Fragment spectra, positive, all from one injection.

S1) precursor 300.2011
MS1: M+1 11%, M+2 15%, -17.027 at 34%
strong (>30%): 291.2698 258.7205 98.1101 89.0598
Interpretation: Tentative composition C12H30NO7+. A better scan would help confirm this. Retention 1.1 min. CE 50.

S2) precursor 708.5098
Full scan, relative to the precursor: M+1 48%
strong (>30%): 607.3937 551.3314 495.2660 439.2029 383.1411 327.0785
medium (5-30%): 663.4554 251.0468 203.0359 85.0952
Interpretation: Tentative formulas, best first: C44H71NO4P+ (score 0.27, explains 67%). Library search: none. Retention 1.2 min. CE 50.

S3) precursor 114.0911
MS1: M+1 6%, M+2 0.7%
strong (>30%): 114.0912 [C6H12NO+ (precursor)]
medium (5-30%): 79.0540 [C6H7+ (H2O + NH3 lost)] 69.0698 [C5H9+ (CH3NO lost)] 44.0493 [C2H6N+ (C4H6O lost)]
weak (<5%): 97.0646 [C6H9O+ (NH3 lost)] 96.0806 [C6H10N+ (H2O lost)] 72.0807 [C4H10N+ (C2H2O lost)] 68.0493 [C4H6N+ (C2H6O lost)] 55.0542 [C4H7+ (C2H5NO lost)] 41.0386 [C3H5+ (C3H7NO lost)]
Interpretation: [M+H]+ of C6H11NO, probably Caprolactam, OC1=NCCCCC1. Likely class: Lactams. (p = 0.77). Retention 1.0 min. CE 50.
Chance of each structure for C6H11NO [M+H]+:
77% Caprolactam, OC1=NCCCCC1
9% Cyclohexanone oxime, ON=C1CCCCC1
14% other

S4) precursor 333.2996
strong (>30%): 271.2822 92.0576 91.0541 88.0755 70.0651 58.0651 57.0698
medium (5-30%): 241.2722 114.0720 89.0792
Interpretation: Formula: undetermined. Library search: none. The spectrum may be mixed. Retention 0.9 min. CE 50.

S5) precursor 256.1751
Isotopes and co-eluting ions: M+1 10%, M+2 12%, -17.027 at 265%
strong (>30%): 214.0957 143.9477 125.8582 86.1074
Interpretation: Ion formula C10H26NO6+; adduct and structure open. A better scan would help confirm this. Some main peaks are unassigned, so the spectrum may be mixed. Retention 1.1 min. CE 50.

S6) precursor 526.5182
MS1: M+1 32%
strong (>30%): 526.5213 [C33H68NO3+ (precursor)] 283.2637 [C18H35O2+] 270.2809 88.0756 [C4H10NO+]
medium (5-30%): 364.0916 212.2252 127.9080 89.0601 57.0699 [C4H9+]
Interpretation: Tentative composition C33H68NO3+. (p = 0.77). Retention 1.0 min. CE 50.

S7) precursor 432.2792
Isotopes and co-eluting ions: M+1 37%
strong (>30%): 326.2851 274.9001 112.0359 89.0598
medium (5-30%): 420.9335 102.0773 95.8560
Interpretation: Ion formula C18H42NO10+; adduct and structure open. A better scan would help confirm this. Retention 0.9 min. CE 50.

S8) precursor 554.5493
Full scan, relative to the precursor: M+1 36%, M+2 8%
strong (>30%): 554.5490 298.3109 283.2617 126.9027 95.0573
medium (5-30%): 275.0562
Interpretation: Tentative composition C35H72NO3+. Retention 1.1 min. CE 50.

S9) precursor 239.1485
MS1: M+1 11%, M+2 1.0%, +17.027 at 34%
strong (>30%): 100.0156 89.0597 [C4H9O2+] 60.0582
medium (5-30%): 133.0875
Interpretation: Likely pentaethylene glycol, OCCOCCOCCOCCOCCO or a close isomer (C10H22O6, [M+H]+). Likely class: Organooxygen compounds. (p = 0.72). Retention 1.1 min. CE 50.
Chance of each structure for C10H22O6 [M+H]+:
50% pentaethylene glycol, OCCOCCOCCOCCOCCO
50% other

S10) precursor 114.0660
strong (>30%): 114.0658 [C4H8N3O+ (precursor)] 44.0494 [C2H6N+ (C2H2N2O lost)]
medium (5-30%): 69.0700 63.9092 55.0544
Interpretation: C4H8N3O+; most likely C4H7N3O as [M+H]+. No structure assigned. (p = 0.73) The spectrum may be mixed. Retention 1.1 min. CE 50.
Chance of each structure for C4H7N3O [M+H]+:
26% Creatinine, CN1CC(=O)NC1=N
74% other

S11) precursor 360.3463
strong (>30%): 327.7265 324.3067 298.3089 114.0720 91.0542 [C7H7+] 88.0755 70.0653 58.0648 57.0699 [C4H9+]
Interpretation: Ion formula C21H46NO3+; adduct and structure open. A better scan would help confirm this. (p = 0.96) The spectrum may be mixed. Retention 1.0 min. CE 50.

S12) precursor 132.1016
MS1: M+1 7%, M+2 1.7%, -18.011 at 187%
strong (>30%): 86.0965 [C5H12N+ (CH2O2 lost)]
medium (5-30%): 69.0700 [C5H9+ (CH5NO2 lost)] 49.0023 44.0495 [C2H6N+ (C4H8O2 lost)]
Interpretation: Likely Leucine, CC(C)CC(N)C(=O)O or a close isomer (C6H13NO2, [M+H]+). Likely class: Carboxylic acids and derivatives. (p = 0.82). Retention 1.1 min. CE 50.
Chance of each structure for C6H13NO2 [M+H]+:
82% Leucine, CC(C)CC(N)C(=O)O
18% other

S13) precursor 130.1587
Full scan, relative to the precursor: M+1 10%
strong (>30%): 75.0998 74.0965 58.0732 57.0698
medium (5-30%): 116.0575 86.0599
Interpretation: Ion formula C8H20N+; adduct and structure open. Some main peaks are unassigned, so the spectrum may be mixed. Retention 0.9 min. CE 50.

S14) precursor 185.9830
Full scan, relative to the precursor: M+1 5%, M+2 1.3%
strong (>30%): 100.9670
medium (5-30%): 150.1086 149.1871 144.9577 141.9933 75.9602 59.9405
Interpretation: Likely inorganic or metal-containing ion. (p = 0.80). Retention 1.1 min. CE 50.

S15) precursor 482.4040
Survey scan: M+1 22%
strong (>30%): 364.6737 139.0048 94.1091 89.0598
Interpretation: Tentative composition C25H56NO7+. A better scan would help confirm this. Some main peaks are unassigned, so the spectrum may be mixed. Retention 1.2 min. CE 50.

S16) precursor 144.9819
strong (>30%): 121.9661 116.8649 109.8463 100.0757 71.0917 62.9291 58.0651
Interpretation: Likely inorganic or metal-containing ion. (p = 0.65) The spectrum may be mixed. Retention 1.1 min. CE 50.

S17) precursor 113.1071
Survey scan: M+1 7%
strong (>30%): 113.1072 [C6H13N2+ (precursor)]
medium (5-30%): 96.0807 [C6H10N+ (NH3 lost)] 81.0450 70.0649 [C4H8N+ (C2H5N lost)] 42.0338 [C2H4N+ (C4H9N lost)]
Interpretation: C6H13N2+; most likely C6H12N2 as [M+H]+. No structure assigned. (p = 0.74). Retention 1.0 min. CE 50.

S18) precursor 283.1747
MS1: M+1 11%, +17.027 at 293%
strong (>30%): 89.0598 [C4H9O2+]
medium (5-30%): 225.1316 199.8002 163.0879 133.0860 [C6H13O3+] 92.0697
Interpretation: Tentatively Hexaethylene glycol, OCCOCCOCCOCCOCCOCCO (C12H26O7, [M+H]+). Likely class: Organooxygen compounds. (p = 0.62). Retention 1.0 min. CE 50.
Chance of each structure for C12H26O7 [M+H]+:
62% Hexaethylene glycol, OCCOCCOCCOCCOCCOCCO
38% other

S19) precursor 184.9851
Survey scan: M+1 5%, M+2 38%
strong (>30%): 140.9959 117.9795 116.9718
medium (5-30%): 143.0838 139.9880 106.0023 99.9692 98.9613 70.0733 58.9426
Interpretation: Likely inorganic or metal-containing ion. (p = 0.80). Retention 1.1 min. CE 50.

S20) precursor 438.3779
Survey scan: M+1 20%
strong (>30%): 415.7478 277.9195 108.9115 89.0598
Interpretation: Ion formula C23H52NO6+; adduct and structure open. A better scan would help confirm this. Some main peaks are unassigned, so the spectrum may be mixed. Retention 1.1 min. CE 50.

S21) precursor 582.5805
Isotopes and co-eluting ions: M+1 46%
strong (>30%): 582.5813 [C37H76NO3+ (precursor)] 311.2950 [C20H39O2+] 298.3104 [C19H40NO+]
medium (5-30%): 260.7796 248.9127 202.1981
Interpretation: Tentative composition C37H76NO3+. (p = 0.52). Retention 1.0 min. CE 50.

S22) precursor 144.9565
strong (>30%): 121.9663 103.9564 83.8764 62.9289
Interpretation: Likely inorganic or metal-containing ion. (p = 0.65) The spectrum may be mixed. Retention 1.1 min. CE 50.

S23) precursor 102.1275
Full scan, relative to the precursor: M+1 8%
strong (>30%): 102.1276 [C6H16N+ (precursor)]
medium (5-30%): 74.0964 [C4H12N+ (C2H4 lost)] 58.0651 [C3H8N+ (C3H8 lost)] 56.0495 46.0650 [C2H8N+ (C4H8 lost)]
weak (<5%): 41.9249
Interpretation: C6H16N+; most likely C6H15N as [M+H]+. No structure assigned. Likely class: Organonitrogen compounds. (p = 0.83). Retention 1.1 min. CE 50.
Chance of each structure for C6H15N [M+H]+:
30% Triethylamine, CCN(CC)CC
11% hexylamine, CCCCCCN
5% methanidyl(pentan-2-yl)azanium, [CH2-][NH2+]C(C)CCC
54% other

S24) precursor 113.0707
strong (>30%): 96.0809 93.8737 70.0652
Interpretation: Ion formula C5H9N2O+; adduct and structure open. The spectrum may be mixed. Retention 1.1 min. CE 50.

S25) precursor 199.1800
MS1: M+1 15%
strong (>30%): 74.0966 [C4H12N+]
medium (5-30%): 166.7900 70.0844 46.0251
Interpretation: C11H23N2O+; most likely C11H22N2O as [M+H]+. No structure assigned. Likely class: Organic carbonic acids and derivatives. A better scan would help confirm this. (p = 0.84). Retention 1.2 min. CE 50.
Chance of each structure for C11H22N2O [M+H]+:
37% 3-cyclohexyl-1,1-diethylurea, CCN(CC)C(=O)NC1CCCCC1
63% other

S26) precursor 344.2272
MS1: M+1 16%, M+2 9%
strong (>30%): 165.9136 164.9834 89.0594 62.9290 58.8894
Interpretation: [M+NH4]+ of C14H30O8; a weak lead is heptaethylene glycol, OCCOCCOCCOCCOCCOCCOCCO or something close to it. Some main peaks are unassigned, so the spectrum may be mixed. Retention 1.1 min. CE 50.

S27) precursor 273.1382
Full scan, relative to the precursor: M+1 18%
strong (>30%): 180.0810 [C13H10N+ (C6H7N lost)] 167.0736 [C12H9N+•]
medium (5-30%): 267.8197 247.8851 81.9569 77.9175
Interpretation: Ion formula C19H17N2+; adduct and structure open. A better scan would help confirm this. (p = 0.93). Retention 1.1 min. CE 50.

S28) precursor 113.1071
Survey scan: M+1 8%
strong (>30%): 113.1072 [C6H13N2+ (precursor)]
medium (5-30%): 104.9359 96.0808 [C6H10N+ (NH3 lost)] 70.0651 [C4H8N+ (C2H5N lost)] 44.0496 [C2H6N+ (C4H7N lost)]
Interpretation: C6H13N2+; most likely C6H12N2 as [M+H]+. No structure assigned. (p = 0.89). Retention 1.1 min. CE 50.

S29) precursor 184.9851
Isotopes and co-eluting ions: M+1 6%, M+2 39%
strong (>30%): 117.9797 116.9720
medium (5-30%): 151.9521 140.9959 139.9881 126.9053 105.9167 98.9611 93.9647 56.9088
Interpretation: Likely inorganic or metal-containing ion. (p = 0.80). Retention 1.1 min. CE 50.

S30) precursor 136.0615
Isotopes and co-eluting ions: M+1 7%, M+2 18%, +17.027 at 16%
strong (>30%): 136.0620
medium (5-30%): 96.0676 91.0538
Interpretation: Ion formula C5H6N5+; adduct and structure open. A better scan would help confirm this. Retention 1.0 min. CE 50.

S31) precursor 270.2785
strong (>30%): 270.2787 [C17H36NO+ (precursor)]
medium (5-30%): 262.0858 203.1191 89.0598 88.0757 [C4H10NO+] 71.0851 [C5H11+] 70.0652 [C4H8N+]
Interpretation: C17H36NO+; most likely C17H35NO as [M+H]+. No structure assigned. (p = 0.83) The spectrum may be mixed. Retention 0.9 min. CE 50.
Chance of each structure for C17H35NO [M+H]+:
39% 4-tridecylmorpholine, CCCCCCCCCCCCCN1CCOCC1
61% other

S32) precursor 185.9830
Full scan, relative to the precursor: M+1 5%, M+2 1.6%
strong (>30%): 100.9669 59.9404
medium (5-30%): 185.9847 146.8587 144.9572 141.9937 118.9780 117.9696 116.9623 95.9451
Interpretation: Likely inorganic or metal-containing ion. (p = 0.80). Retention 1.1 min. CE 50.

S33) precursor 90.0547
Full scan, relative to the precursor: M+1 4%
strong (>30%): 72.0807 44.0494 [C2H6N+ (CH2O2 lost)]
medium (5-30%): 85.8825 51.9299
Interpretation: C3H8NO2+; most likely C3H7NO2 as [M+H]+. No structure assigned. (p = 0.76). Retention 1.1 min. CE 50.
Chance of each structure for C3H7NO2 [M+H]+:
26% Sarcosine, CNCC(=O)O
74% other

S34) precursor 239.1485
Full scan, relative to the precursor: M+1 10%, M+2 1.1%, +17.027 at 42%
strong (>30%): 89.0596 [C4H9O2+]
medium (5-30%): 196.1162 133.0858 [C6H13O3+] 118.9767 51.9618
Interpretation: Likely pentaethylene glycol, OCCOCCOCCOCCOCCO or a close isomer (C10H22O6, [M+H]+). (p = 0.71). Retention 1.1 min. CE 50.
Chance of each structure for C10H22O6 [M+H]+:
38% pentaethylene glycol, OCCOCCOCCOCCOCCO
62% other

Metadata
Instrument: Thermo Orbitrap Exploris 240
Run details: run type: blank
Title: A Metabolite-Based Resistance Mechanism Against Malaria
